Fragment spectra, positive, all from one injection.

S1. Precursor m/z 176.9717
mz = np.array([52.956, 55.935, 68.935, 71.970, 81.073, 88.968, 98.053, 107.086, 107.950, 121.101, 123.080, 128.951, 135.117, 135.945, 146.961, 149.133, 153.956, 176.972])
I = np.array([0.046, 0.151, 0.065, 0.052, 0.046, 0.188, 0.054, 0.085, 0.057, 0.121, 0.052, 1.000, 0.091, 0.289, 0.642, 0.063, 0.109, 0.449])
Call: Likely inorganic or metal-containing ion. Observed at 1.7 min.

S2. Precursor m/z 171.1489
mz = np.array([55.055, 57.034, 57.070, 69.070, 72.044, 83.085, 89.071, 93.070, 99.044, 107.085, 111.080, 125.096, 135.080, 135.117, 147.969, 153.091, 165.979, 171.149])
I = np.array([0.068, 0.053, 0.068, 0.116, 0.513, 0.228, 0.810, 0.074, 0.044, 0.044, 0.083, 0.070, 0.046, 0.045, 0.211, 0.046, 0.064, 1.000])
assignment = ["C4H7+", "C3H5O+", "C4H9+", "C5H9+", "C3H6NO+ (C6H13N lost)", "C6H11+ (C3H8N2O lost)", "C3H9N2O+ (C6H10 lost)", "C7H9+ (C2H10N2O lost)", "", "C8H11+ (CH8N2O lost)", "C7H11O+ (C2H8N2 lost)", "C8H13O+ (CH6N2 lost)", "", "", "", "", "", "C9H19N2O+ (precursor)"]
Call: Tentatively 3-Cyclohexyl-1,1-dimethylurea, CN(C)C(=O)NC1CCCCC1 or a related isomer (C9H18N2O, [M+H]+). Observed at 1.7 min.
Chance of each structure for C9H18N2O [M+H]+: 3-Cyclohexyl-1,1-dimethylurea, CN(C)C(=O)NC1CCCCC1, p=34%; something else, p=66%

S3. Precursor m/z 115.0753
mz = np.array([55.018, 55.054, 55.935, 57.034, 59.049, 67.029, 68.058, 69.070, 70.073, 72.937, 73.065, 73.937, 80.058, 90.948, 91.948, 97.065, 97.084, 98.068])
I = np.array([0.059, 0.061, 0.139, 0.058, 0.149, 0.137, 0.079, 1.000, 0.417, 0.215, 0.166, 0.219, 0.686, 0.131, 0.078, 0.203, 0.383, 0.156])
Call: C6H11O2+; most likely C6H10O2 as [M+H]+. No structure assigned. Observed at 1.7 min.

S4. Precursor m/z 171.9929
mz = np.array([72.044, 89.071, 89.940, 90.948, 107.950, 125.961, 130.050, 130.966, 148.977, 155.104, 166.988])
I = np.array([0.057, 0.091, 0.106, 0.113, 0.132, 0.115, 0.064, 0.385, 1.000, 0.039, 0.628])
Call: Likely inorganic or metal-containing ion. Observed at 1.7 min.

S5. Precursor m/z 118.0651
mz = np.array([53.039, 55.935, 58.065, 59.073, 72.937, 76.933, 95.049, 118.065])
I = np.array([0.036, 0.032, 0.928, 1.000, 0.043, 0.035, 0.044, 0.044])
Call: Ion formula C8H8N+; adduct and structure open. Observed at 1.7 min.

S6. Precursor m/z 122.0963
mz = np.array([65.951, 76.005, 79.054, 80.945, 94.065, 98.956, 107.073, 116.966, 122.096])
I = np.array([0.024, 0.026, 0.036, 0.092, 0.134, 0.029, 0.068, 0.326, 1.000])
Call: C8H12N+; most likely C8H11N as [M+H]+. No structure assigned. Observed at 1.7 min.

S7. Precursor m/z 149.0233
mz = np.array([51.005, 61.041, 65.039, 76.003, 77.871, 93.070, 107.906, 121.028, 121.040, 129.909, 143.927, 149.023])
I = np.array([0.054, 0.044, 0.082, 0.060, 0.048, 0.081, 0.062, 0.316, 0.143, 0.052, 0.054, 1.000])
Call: Ion formula C8H5O3+; adduct and structure open. Observed at 1.7 min.

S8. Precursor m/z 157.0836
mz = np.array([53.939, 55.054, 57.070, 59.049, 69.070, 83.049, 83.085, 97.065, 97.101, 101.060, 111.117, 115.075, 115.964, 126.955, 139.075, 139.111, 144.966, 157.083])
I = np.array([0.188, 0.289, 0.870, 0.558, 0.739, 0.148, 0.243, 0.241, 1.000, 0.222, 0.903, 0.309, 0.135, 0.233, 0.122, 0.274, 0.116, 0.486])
assignment = ["", "C4H7+", "C4H9+", "C3H7O+ (C3H7NaO2 lost)", "C5H9+ (CH5NaO3 lost)", "C5H7O+ (CH7NaO2 lost)", "C6H11+ (H3NaO3 lost)", "C6H9O+ (H5NaO2 lost)", "", "C5H9O2+ (CH5NaO lost)", "", "C6H11O2+ (H3NaO lost)", "", "", "", "", "", "C6H14NaO3+ (precursor)"]
Call: Ion formula probably C6H14NaO3+. The call may need more than this one scan. Observed at 1.7 min.

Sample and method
Sample origin: Bacteroides thetaiotaomicron
Treatment: alkyne palmitic acid
Strain: VPI-5482
Method: positive mode, data-dependent MS2
Genotype: wild type
Data set: Labeled B. thetaiotaomicron sphingolipids and host systems
Tags: Metabolomics, Microbiome
